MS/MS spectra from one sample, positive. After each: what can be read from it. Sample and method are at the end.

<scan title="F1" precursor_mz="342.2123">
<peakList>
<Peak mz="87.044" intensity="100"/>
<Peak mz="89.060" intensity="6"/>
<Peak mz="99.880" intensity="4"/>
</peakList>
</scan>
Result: Ion formula probably C14H32NO8+. (p = 0.73).
Fragment ions: 89.060 C4H9O2+; 87.044 C4H7O2+

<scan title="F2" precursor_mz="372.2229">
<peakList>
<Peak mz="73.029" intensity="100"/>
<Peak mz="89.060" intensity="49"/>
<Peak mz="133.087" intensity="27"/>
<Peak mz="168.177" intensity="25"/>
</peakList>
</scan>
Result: Tentatively O=C(O)CCOCCOCCOCCOCCOCCOCCO (C15H30O9, [M+NH4]+). (p = 0.69).
Fragment ions: 133.087 C6H13O3+; 89.060 C4H9O2+; 73.029 C3H5O2+
Possible structures for C15H30O9 [M+NH4]+ (probability): 69% O=C(O)CCOCCOCCOCCOCCOCCOCCO; 31% none of these

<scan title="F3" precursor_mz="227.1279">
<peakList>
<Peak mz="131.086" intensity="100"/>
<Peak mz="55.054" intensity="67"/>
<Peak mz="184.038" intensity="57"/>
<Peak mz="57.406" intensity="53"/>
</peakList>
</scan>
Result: C12H19O4+; most likely C12H18O4 as [M+H]+. No structure assigned. (p = 0.77).
Fragment ions: 131.086 C10H11+ loss of C2H8O4; 55.054 C4H7+ loss of C8H12O4
Possible structures for C12H18O4 [M+H]+ (probability): 28% 1,3-Butyleneglycol dimethacrylate, C=C(C)C(=O)OCCC(C)OC(=O)C(=C)C; 5% C=CC=C1COC2(OC)CCC(O)C(O)C12; 67% none of these

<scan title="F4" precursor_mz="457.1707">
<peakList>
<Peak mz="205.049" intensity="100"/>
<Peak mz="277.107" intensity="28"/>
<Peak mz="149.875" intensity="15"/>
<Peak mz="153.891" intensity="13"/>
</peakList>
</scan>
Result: Ion formula probably C21H29O11+. (p = 0.80).
Fragment ions: 277.107 C15H17O5+ loss of C6H12O6; 205.049 C11H9O4+

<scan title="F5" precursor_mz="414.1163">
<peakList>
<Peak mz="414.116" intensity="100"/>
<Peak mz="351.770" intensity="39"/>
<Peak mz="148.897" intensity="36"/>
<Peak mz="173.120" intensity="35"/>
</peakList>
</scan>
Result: The ion is C19H21NNaO8+. Another ion of the same compound would help confirm this.

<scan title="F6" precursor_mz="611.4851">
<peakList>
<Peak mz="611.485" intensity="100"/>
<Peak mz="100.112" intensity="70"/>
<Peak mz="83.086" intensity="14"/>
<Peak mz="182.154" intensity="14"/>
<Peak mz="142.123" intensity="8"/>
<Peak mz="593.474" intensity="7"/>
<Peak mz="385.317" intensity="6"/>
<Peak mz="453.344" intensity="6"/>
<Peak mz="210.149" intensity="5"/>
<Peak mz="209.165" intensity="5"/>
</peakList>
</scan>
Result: Low-mass fragments fit 142.123 C8H16NO+, 100.112 C6H14N+, 83.086 C6H11+.

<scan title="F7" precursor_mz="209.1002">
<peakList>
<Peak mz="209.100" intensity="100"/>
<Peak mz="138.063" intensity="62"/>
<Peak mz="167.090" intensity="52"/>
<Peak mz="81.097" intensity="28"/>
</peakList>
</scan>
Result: The ion is C11H14NO3+. What was isolated is the M+1 isotope of that ion.

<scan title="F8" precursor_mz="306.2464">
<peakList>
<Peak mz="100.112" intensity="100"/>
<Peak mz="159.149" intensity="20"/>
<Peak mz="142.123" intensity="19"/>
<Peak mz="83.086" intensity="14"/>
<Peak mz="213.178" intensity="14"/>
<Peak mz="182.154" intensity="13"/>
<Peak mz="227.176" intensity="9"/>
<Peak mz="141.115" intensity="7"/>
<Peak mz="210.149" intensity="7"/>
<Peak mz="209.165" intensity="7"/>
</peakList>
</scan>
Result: Ranked ion formulas (unconfirmed): C16H36NO2S+ (45% of fragment height). Low-mass fragments fit 100.112 C6H14N+, 83.086 C6H11+.

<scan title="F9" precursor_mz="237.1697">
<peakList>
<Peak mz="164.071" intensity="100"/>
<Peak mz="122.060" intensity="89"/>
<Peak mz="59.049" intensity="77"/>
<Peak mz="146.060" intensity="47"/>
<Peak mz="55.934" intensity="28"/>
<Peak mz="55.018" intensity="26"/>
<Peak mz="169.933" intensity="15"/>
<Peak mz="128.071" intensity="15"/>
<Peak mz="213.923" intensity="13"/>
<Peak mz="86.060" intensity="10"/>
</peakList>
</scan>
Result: Ion formula probably C11H25O5+. This spectrum alone may not be enough to confirm it. Some main peaks are unassigned, so the spectrum may be mixed.

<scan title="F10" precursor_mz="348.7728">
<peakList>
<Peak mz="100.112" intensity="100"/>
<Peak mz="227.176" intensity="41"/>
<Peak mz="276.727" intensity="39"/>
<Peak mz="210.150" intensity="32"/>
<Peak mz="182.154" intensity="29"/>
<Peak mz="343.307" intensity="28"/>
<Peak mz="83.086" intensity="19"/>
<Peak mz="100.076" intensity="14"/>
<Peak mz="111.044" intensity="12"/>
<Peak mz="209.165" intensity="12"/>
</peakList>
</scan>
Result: Low-mass fragments fit 100.112 C6H14N+, 100.076 C5H10NO+, 83.086 C6H11+.

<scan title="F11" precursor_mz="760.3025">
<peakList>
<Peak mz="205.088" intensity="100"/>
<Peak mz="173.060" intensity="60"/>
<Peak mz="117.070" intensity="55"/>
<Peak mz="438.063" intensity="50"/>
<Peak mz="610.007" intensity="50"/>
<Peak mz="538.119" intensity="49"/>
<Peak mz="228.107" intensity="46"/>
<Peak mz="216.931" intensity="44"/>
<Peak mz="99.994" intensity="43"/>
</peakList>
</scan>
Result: Ion formula probably C34H50NO18+. (p = 0.72).
Fragment ions: 438.063 C15H18O15+•; 205.088 C15H11N+•; 173.060 C11H9O2+; 117.070 C9H9+

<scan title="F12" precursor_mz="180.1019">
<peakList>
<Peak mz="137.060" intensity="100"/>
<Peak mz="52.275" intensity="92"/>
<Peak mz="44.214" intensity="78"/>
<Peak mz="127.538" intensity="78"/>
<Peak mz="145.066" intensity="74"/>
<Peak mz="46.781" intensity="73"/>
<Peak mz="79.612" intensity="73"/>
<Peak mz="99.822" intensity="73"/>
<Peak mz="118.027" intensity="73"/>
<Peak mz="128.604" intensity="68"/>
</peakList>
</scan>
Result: The ion is C10H14NO2+. May be an in-source fragment. Some main peaks are unassigned, so the spectrum may be mixed.

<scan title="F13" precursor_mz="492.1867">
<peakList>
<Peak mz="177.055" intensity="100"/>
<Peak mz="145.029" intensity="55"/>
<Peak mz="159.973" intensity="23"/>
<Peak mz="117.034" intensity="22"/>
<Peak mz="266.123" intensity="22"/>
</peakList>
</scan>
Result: Ion formula probably C24H30NO10+. (p = 0.81).
Fragment ions: 266.123 C10H20NO7+; 177.055 C10H9O3+; 145.029 C9H5O2+; 117.034 C8H5O+

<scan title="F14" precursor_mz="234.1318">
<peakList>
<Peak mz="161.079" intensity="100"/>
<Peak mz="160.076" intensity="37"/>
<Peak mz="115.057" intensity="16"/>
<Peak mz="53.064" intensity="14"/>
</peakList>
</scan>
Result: The ion is C13H17N2O2+. What was isolated is the M+1 isotope of that ion.

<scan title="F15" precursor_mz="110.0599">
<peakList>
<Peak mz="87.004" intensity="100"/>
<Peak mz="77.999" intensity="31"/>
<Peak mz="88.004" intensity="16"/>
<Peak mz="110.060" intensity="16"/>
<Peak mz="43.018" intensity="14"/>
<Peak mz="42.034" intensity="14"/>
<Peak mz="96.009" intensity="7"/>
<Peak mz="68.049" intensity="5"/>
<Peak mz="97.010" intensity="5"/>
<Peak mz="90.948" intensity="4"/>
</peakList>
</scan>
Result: Ion formula probably C6H8NO+. This spectrum alone may not be enough to confirm it. Some main peaks are unassigned, so the spectrum may be mixed.
